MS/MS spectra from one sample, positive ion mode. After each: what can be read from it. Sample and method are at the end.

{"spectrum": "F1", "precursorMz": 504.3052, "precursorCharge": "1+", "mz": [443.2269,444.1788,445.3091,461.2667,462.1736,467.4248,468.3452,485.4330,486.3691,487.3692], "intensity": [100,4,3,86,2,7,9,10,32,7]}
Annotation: Composition C23H48NNaO7P+; not identified further. A better scan would help confirm this. Much of the strong signal is not assigned to this ion. RT = 578 s

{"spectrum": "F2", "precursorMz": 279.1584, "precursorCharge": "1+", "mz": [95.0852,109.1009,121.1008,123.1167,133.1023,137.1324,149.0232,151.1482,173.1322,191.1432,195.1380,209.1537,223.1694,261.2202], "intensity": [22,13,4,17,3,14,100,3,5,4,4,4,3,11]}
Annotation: C16H23O4+; most likely C16H22O4 as [M+H]+. No structure assigned. (p = 0.91). RT = 503 s.
Peak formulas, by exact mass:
- 209.1537: C13H21O2+
- 195.1380: C12H19O2+
- 173.1322: C13H17+
- 149.0232: C8H5O3+
- 137.1324: C10H17+
- 123.1167: C9H15+
- 121.1008: C9H13+
- 109.1009: C8H13+
- 95.0852: C7H11+
Possible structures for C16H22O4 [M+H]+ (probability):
- 0.30 Dibutyl phthalate, CCCCOC(=O)c1ccccc1C(=O)OCCCC
- 0.07 Diisobutyl phthalate, CC(C)COC(=O)c1ccccc1C(=O)OCC(C)C
- 0.05 MEHP, CCCCC(CC)COC(=O)c1ccccc1C(=O)O
- 0.58 other

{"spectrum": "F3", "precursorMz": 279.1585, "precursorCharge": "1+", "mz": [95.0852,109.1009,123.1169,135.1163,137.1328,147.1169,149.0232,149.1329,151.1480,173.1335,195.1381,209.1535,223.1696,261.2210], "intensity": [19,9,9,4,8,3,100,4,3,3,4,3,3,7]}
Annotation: C16H23O4+; most likely C16H22O4 as [M+H]+. No structure assigned. (p = 0.94). RT = 526 s.
Peak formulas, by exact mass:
- 149.1329: C11H17+
- 149.0232: C8H5O3+
- 137.1328: C10H17+
- 123.1169: C9H15+
- 109.1009: C8H13+
- 95.0852: C7H11+
Possible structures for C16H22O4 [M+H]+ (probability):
- 0.30 Dibutyl phthalate, CCCCOC(=O)c1ccccc1C(=O)OCCCC
- 0.07 Diisobutyl phthalate, CC(C)COC(=O)c1ccccc1C(=O)OCC(C)C
- 0.05 MEHP, CCCCC(CC)COC(=O)c1ccccc1C(=O)O
- 0.58 other

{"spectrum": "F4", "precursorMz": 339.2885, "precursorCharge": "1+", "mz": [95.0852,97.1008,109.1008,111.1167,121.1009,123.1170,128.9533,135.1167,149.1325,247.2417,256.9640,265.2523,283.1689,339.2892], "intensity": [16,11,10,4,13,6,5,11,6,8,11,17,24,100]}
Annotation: Composition C21H39O3+; not identified further. (p = 1.00). RT = 605 s.
Peak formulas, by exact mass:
- 339.2892: C21H39O3+ precursor
- 265.2523: C18H33O+
- 247.2417: C18H31+
- 149.1325: C11H17+
- 135.1167: C10H15+
- 123.1170: C9H15+
- 121.1009: C9H13+
- 111.1167: C8H15+
- 109.1008: C8H13+
- 97.1008: C7H13+
- 95.0852: C7H11+

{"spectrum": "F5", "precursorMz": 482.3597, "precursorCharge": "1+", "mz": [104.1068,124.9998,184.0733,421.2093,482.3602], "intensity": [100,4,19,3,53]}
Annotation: Likely the lipid LPC O-16:0 (C24H52NO6P, [M+H]+). (p = 0.84). RT = 506 s.
Peak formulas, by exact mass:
- 482.3602: C24H53NO6P+ precursor
- 184.0733: C5H15NO4P+
- 104.1068: C5H14NO+

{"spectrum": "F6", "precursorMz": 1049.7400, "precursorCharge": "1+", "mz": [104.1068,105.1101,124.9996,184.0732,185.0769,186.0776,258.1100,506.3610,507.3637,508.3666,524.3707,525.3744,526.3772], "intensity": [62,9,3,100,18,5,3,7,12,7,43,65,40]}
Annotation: Composition C52H109N2O14P2+; not identified further. The selected precursor is its M+2 isotope peak. (p = 0.95). RT = 552 s

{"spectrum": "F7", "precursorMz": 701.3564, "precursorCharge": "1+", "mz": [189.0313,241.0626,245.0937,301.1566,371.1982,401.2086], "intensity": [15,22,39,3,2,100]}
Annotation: Ion formula probably C35H59O10P2+. (p = 0.75). RT = 525 s.
Peak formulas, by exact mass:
- 401.2086: C20H34O6P+
- 245.0937: C11H18O4P+
- 241.0626: C11H14O4P+
- 189.0313: C7H10O4P+

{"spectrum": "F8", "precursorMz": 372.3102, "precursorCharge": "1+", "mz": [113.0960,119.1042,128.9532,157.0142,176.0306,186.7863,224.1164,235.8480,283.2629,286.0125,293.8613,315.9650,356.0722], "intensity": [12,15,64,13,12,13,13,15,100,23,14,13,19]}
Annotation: Composition C21H42NO4+; not identified further. RT = 521 s

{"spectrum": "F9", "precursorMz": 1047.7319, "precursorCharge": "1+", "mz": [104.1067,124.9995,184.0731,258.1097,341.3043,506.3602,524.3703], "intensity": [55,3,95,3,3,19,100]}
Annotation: Composition C52H109N2O14P2+; not identified further. Class: Glycerophospholipids. (p = 0.99). RT = 560 s.
Peak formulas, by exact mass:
- 184.0731: C5H15NO4P+
- 104.1067: C5H14NO+

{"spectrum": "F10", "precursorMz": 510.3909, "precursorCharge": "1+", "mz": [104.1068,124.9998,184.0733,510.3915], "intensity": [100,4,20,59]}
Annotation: Likely the lipid LPC O-18:0 (C26H56NO6P, [M+H]+). (p = 0.75). RT = 607 s.
Peak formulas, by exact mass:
- 510.3915: C26H57NO6P+ precursor
- 184.0733: C5H15NO4P+
- 104.1068: C5H14NO+

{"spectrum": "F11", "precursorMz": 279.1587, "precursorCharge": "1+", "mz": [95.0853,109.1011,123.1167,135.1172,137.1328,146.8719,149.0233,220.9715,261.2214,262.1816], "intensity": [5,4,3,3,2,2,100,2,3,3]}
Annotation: [M+H]+ of C16H22O4; a weak lead is Dibutyl phthalate, CCCCOC(=O)c1ccccc1C(=O)OCCCC or something close to it. Class: Benzene and substituted derivatives. (p = 0.51). RT = 594 s.
Peak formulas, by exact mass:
- 149.0233: C8H5O3+
- 109.1011: C8H13+
- 95.0853: C7H11+
Possible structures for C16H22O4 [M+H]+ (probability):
- 0.51 Dibutyl phthalate, CCCCOC(=O)c1ccccc1C(=O)OCCCC
- 0.07 Diisobutyl phthalate, CC(C)COC(=O)c1ccccc1C(=O)OCC(C)C
- 0.05 MEHP, CCCCC(CC)COC(=O)c1ccccc1C(=O)O
- 0.37 other

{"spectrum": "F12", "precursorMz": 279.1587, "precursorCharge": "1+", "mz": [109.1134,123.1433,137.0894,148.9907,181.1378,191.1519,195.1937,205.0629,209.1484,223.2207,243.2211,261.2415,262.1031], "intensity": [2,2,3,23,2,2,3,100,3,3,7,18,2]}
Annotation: Composition C16H23O4+; not identified further. A better scan would help confirm this. Much of the strong signal is not assigned to this ion. RT = 493 s

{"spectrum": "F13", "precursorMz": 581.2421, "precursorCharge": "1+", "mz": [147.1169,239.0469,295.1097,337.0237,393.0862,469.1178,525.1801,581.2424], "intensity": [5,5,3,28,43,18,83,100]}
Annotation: Losses from the precursor: C4H8 to 525.1801. Small ions: 147.1169 C11H15+. RT = 490 s

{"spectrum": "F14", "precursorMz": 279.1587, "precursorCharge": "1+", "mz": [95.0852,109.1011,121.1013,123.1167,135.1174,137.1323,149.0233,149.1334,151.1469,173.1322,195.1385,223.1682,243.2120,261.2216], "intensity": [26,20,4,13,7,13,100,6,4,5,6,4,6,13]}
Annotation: C16H23O4+; most likely C16H22O4 as [M+H]+. No structure assigned. Class: Benzene and substituted derivatives. (p = 0.90). RT = 493 s.
Peak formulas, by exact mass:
- 195.1385: C12H19O2+
- 173.1322: C13H17+
- 149.0233: C8H5O3+
- 137.1323: C10H17+
- 135.1174: C10H15+
- 123.1167: C9H15+
- 109.1011: C8H13+
- 95.0852: C7H11+
Possible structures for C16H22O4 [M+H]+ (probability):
- 0.30 Dibutyl phthalate, CCCCOC(=O)c1ccccc1C(=O)OCCCC
- 0.07 Diisobutyl phthalate, CC(C)COC(=O)c1ccccc1C(=O)OCC(C)C
- 0.05 MEHP, CCCCC(CC)COC(=O)c1ccccc1C(=O)O
- 0.58 other

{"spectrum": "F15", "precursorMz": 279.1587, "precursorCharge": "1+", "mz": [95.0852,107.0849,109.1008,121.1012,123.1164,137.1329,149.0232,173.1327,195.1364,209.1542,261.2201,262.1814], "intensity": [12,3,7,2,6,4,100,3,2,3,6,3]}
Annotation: [M+H]+ of C16H22O4; a weak lead is Dibutyl phthalate, CCCCOC(=O)c1ccccc1C(=O)OCCCC or something close to it. Class: Benzene and substituted derivatives. (p = 0.50). RT = 540 s.
Peak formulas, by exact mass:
- 149.0232: C8H5O3+
- 137.1329: C10H17+
- 123.1164: C9H15+
- 109.1008: C8H13+
- 95.0852: C7H11+
Possible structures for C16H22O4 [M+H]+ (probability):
- 0.50 Dibutyl phthalate, CCCCOC(=O)c1ccccc1C(=O)OCCCC
- 0.07 Diisobutyl phthalate, CC(C)COC(=O)c1ccccc1C(=O)OCC(C)C
- 0.05 MEHP, CCCCC(CC)COC(=O)c1ccccc1C(=O)O
- 0.38 other

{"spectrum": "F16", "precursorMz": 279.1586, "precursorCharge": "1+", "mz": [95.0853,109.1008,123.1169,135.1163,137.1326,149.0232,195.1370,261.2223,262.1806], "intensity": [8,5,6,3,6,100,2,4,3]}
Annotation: [M+H]+ of C16H22O4; a weak lead is Dibutyl phthalate, CCCCOC(=O)c1ccccc1C(=O)OCCCC or something close to it. Class: Benzene and substituted derivatives. (p = 0.51). RT = 562 s.
Peak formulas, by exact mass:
- 149.0232: C8H5O3+
- 137.1326: C10H17+
- 123.1169: C9H15+
- 109.1008: C8H13+
- 95.0853: C7H11+
Possible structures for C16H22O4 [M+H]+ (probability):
- 0.51 Dibutyl phthalate, CCCCOC(=O)c1ccccc1C(=O)OCCCC
- 0.07 Diisobutyl phthalate, CC(C)COC(=O)c1ccccc1C(=O)OCC(C)C
- 0.05 MEHP, CCCCC(CC)COC(=O)c1ccccc1C(=O)O
- 0.37 other

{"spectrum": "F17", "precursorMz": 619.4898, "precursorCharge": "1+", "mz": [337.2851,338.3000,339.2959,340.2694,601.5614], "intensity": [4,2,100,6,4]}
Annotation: Ion formula probably C36H68NaO6+. A better scan would help confirm this. Much of the strong signal is not assigned to this ion. RT = 544 s

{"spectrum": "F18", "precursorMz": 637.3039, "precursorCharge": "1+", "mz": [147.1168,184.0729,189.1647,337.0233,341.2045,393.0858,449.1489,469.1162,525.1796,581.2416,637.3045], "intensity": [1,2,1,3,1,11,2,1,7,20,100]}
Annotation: Losses from the precursor: C4H8 to 581.2416. Tentative formulas, best first: C29H49O15+ (score 0.70, explains 92%). If right, neutral C29H48O15, [M+H]+. If C29H49O15+: peaks explained: 581.2416 C25H41O15+, 525.1796 C21H33O15+, 469.1162 C17H25O15+, 449.1489 C15H29O15+, 393.0858 C11H21O15+, 337.0233 C7H13O15+, 147.1168 C11H15+. RT = 589 s

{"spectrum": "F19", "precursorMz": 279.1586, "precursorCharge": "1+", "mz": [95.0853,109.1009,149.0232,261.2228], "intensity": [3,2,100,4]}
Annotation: [M+H]+ of C16H22O4; a weak lead is Dibutyl phthalate, CCCCOC(=O)c1ccccc1C(=O)OCCCC or something close to it. Class: Benzene and substituted derivatives. (p = 0.52). RT = 583 s.
Peak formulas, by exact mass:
- 149.0232: C8H5O3+
Possible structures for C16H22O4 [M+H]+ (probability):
- 0.52 Dibutyl phthalate, CCCCOC(=O)c1ccccc1C(=O)OCCCC
- 0.07 Diisobutyl phthalate, CC(C)COC(=O)c1ccccc1C(=O)OCC(C)C
- 0.05 MEHP, CCCCC(CC)COC(=O)c1ccccc1C(=O)O
- 0.36 other

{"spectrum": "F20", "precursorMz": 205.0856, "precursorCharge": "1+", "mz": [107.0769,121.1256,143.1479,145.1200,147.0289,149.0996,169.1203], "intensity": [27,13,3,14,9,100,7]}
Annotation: Ion formula probably C12H13O3+. A better scan would help confirm this. Much of the strong signal is not assigned to this ion. RT = 531 s

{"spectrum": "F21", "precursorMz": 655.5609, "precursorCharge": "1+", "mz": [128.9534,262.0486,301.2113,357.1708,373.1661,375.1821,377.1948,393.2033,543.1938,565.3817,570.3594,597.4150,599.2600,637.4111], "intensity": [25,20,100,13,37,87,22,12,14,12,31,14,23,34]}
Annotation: Ion formula probably C38H75N2O6+. RT = 544 s

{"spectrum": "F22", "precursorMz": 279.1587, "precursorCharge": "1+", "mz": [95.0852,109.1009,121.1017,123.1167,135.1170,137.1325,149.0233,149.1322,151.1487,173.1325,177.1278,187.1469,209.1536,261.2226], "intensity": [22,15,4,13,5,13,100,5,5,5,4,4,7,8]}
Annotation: C16H23O4+; most likely C16H22O4 as [M+H]+. No structure assigned. Class: Benzene and substituted derivatives. (p = 0.99). RT = 514 s.
Peak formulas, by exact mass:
- 209.1536: C13H21O2+
- 173.1325: C13H17+
- 151.1487: C11H19+
- 149.1322: C11H17+
- 149.0233: C8H5O3+
- 137.1325: C10H17+
- 135.1170: C10H15+
- 123.1167: C9H15+
- 121.1017: C9H13+
- 109.1009: C8H13+
- 95.0852: C7H11+
Possible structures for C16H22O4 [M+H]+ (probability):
- 0.30 Dibutyl phthalate, CCCCOC(=O)c1ccccc1C(=O)OCCCC
- 0.10 Diisobutyl phthalate, CC(C)COC(=O)c1ccccc1C(=O)OCC(C)C
- 0.04 MEHP, CCCCC(CC)COC(=O)c1ccccc1C(=O)O
- 0.56 other

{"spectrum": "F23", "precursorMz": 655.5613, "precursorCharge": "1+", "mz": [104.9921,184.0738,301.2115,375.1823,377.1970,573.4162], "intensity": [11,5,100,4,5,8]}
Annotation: Ion formula probably C38H75N2O6+. A better scan would help confirm this. (p = 0.74). RT = 532 s.
Peak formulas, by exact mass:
- 301.2115: C15H29N2O4+

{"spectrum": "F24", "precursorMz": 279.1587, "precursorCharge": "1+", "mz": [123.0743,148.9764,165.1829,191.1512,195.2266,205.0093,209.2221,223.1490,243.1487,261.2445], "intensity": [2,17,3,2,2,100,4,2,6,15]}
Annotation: Composition C16H23O4+; not identified further. A better scan would help confirm this. Much of the strong signal is not assigned to this ion. RT = 514 s

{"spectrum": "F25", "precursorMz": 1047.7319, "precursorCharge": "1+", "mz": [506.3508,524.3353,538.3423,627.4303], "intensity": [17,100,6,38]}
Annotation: Composition C52H109N2O14P2+; not identified further. A better scan would help confirm this. Much of the strong signal is not assigned to this ion. RT = 560 s

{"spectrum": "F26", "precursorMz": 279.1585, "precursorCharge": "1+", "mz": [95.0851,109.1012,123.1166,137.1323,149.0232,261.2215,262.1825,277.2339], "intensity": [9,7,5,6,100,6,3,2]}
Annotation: [M+H]+ of C16H22O4; a weak lead is Dibutyl phthalate, CCCCOC(=O)c1ccccc1C(=O)OCCCC or something close to it. Class: Benzene and substituted derivatives. (p = 0.51). RT = 548 s.
Peak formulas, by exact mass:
- 149.0232: C8H5O3+
- 137.1323: C10H17+
- 123.1166: C9H15+
- 109.1012: C8H13+
- 95.0851: C7H11+
Possible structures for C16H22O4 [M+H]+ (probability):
- 0.51 Dibutyl phthalate, CCCCOC(=O)c1ccccc1C(=O)OCCCC
- 0.07 Diisobutyl phthalate, CC(C)COC(=O)c1ccccc1C(=O)OCC(C)C
- 0.05 MEHP, CCCCC(CC)COC(=O)c1ccccc1C(=O)O
- 0.37 other

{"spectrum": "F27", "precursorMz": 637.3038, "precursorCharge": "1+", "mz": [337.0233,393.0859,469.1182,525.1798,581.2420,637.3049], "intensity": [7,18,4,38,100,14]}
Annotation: Losses from the precursor: C4H8 to 581.2420. Tentative formulas, best first: C29H49O15+ (score 0.72, explains 92%); C28H46N4NaO11+ (score 0.10, explains 100%). If right, neutral C29H48O15, [M+H]+. If C29H49O15+: assigned ions: 581.2420 C25H41O15+, 525.1798 C21H33O15+, 469.1182 C17H25O15+, 393.0859 C11H21O15+, 337.0233 C7H13O15+. RT = 498 s

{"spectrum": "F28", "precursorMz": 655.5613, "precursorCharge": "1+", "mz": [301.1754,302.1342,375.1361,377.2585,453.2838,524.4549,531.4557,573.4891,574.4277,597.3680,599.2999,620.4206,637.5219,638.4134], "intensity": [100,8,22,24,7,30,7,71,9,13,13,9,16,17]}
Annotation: Ion formula probably C38H75N2O6+. A better scan would help confirm this. (p = 0.73). RT = 533 s.
Peak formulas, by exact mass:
- 573.4891: C37H65O4+
- 301.1754: C14H25N2O5+

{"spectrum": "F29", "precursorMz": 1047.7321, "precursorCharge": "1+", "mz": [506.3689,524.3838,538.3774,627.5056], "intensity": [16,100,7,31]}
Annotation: Composition C52H109N2O14P2+; not identified further. A better scan would help confirm this. Much of the strong signal is not assigned to this ion. RT = 550 s

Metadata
Acquired on: LTQ Velos ETD
Sample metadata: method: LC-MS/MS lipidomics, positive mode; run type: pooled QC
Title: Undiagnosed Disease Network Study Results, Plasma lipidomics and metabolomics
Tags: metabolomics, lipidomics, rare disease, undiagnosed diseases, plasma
